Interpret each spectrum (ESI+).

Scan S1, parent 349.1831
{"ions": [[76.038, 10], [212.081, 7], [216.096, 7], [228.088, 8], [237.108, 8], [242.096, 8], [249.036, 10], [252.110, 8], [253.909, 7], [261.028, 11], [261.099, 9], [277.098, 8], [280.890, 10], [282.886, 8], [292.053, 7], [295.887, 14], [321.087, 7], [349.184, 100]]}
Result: Tentative composition C14H30NaO8+. This ion alone may not settle the call. Observed at 139 s.

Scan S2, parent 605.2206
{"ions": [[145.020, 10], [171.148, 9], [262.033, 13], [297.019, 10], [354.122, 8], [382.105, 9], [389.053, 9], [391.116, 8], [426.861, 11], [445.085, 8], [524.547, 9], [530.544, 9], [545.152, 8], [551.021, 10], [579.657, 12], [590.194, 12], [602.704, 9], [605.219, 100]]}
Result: Tentative composition C28H38NaO13+. A better scan would help confirm this. Observed at 163 s.

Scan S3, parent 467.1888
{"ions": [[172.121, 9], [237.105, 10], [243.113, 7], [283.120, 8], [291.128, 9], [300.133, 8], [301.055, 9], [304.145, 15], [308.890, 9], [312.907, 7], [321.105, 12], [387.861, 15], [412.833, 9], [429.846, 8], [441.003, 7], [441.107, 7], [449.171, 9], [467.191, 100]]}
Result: Tentative composition C21H32NaO10+. This ion alone may not settle the call. Observed at 152 s.

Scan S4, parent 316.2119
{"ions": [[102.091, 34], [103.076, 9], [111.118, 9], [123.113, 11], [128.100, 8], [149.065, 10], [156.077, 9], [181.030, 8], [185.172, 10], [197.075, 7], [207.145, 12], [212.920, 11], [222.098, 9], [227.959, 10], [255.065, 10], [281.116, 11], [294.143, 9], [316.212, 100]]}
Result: Ion formula C16H30NO5+; adduct and structure open. A better scan would help confirm this. Observed at 133 s.

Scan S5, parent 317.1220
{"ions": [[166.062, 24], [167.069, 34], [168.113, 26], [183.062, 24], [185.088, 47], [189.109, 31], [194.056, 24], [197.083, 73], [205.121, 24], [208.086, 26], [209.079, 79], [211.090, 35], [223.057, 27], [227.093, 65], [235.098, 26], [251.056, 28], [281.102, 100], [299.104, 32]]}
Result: Tentative composition C14H21O8+. A better scan would help confirm this. Observed at 137 s.
Peak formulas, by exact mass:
- 167.069 C9H11O3+
- 197.083 C10H13O4+
- 205.121 C13H17O2+
- 209.079 C11H13O4+
- 227.093 C11H15O5+ loss of C3H6O3
- 235.098 C13H15O4+ loss of CH6O4
- 251.056 C12H11O6+ loss of C2H10O2
- 281.102 C14H17O6+ loss of 2 H2O

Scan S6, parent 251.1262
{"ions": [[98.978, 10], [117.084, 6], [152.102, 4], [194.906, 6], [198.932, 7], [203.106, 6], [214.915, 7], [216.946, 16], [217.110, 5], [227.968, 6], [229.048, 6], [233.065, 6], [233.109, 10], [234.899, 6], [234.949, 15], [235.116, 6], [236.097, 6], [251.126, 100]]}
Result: Tentative composition C12H20NaO4+. A better scan would help confirm this. Observed at 139 s.

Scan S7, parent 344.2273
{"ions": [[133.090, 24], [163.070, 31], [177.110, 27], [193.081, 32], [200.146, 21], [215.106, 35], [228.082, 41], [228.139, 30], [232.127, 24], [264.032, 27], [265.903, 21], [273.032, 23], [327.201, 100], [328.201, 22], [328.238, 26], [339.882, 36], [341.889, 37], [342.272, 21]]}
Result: Ion formula C14H34NO8+; adduct and structure open. A better scan would help confirm this. Observed at 140 s.

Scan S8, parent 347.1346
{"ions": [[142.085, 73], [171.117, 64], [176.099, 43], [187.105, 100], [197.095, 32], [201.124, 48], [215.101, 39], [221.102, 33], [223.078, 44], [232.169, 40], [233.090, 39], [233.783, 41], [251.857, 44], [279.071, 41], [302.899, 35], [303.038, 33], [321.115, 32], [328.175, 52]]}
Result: Tentative composition C15H23O9+. A better scan would help confirm this. Much of the strong signal is not assigned to this ion. Observed at 138 s.

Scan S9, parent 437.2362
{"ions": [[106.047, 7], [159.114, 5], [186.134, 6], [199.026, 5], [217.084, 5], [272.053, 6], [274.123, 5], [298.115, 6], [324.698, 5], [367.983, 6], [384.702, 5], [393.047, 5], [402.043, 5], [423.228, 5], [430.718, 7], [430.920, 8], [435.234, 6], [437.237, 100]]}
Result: Ion formula C18H38NaO10+; adduct and structure open. This ion alone may not settle the call. Observed at 155 s.

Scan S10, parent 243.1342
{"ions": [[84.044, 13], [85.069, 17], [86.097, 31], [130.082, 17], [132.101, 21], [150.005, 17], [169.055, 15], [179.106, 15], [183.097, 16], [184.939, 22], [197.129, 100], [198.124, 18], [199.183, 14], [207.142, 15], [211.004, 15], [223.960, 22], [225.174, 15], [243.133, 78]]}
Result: Ion C11H19N2O4+, likely [M+H]+ of C11H18N2O4; structure open. Observed at 135 s.

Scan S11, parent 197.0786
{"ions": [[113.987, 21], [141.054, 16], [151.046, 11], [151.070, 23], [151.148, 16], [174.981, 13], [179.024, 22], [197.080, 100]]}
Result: Ion formula C8H14NaO4+; adduct and structure open. A better scan would help confirm this. Observed at 159 s.

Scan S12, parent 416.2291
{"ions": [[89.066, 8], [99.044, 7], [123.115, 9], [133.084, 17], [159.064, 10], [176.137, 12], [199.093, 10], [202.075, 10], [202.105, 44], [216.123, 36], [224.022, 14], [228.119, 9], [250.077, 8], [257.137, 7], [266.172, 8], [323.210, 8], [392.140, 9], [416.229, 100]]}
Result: Ion formula C20H34NO8+; adduct and structure open. A better scan would help confirm this. Observed at 155 s.

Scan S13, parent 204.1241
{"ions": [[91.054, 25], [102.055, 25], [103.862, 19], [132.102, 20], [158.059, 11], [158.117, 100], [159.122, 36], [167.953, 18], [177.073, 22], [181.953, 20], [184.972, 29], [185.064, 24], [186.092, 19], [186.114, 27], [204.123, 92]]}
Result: Ion formula C9H18NO4+; adduct and structure open. Class: Carboxylic acids and derivatives. A better scan would help confirm this. Observed at 157 s.
Peak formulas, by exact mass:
- 91.054 C7H7+
- 102.055 C4H8NO2+
- 132.102 C6H14NO2+ loss of C3H4O2
- 158.117 C8H16NO2+ loss of CH2O2
- 186.114 C9H16NO3+ loss of H2O
- 204.123 C9H18NO4+ precursor

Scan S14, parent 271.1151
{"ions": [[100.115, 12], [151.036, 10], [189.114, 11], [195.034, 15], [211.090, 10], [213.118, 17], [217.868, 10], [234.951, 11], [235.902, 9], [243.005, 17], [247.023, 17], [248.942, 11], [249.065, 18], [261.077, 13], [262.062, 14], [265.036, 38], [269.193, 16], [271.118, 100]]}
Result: Tentative composition C11H20NaO6+. This ion alone may not settle the call. Much of the strong signal is not assigned to this ion. Observed at 159 s.

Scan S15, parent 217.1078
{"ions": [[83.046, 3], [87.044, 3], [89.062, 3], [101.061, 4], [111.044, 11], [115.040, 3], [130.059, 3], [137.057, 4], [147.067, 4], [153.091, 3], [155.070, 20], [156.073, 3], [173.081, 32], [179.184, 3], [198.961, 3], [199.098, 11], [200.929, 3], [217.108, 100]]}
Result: Tentatively Lactone G (AA-DEG), O=C1CCCCC(=O)OCCOCCO1 (C10H16O5, [M+H]+). A better scan would help confirm this. Observed at 163 s.
Structure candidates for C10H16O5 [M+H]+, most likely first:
- Lactone G (AA-DEG), O=C1CCCCC(=O)OCCOCCO1 58%
- something else 42%
Peak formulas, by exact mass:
- 87.044 C4H7O2+
- 101.061 C5H9O2+
- 111.044 C6H7O2+
- 115.040 C5H7O3+
- 147.067 C6H11O4+ loss of C4H6O
- 153.091 C9H13O2+ loss of CH2O2 + H2O
- 155.070 C8H11O3+ loss of C2H6O2
- 173.081 C8H13O4+ loss of C2H4O
- 199.098 C10H15O4+ loss of H2O
- 217.108 C10H17O5+ precursor

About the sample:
Organism: Homo sapiens
Instrument: maXis
Study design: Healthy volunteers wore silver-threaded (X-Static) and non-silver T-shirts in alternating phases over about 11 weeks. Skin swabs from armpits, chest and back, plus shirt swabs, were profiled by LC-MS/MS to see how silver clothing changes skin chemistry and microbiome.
Material: skin swab, armpit
Time: Week 7
Method: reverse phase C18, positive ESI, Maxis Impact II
Clinical group: healthy
Project: Lululemon clothes study
Accession: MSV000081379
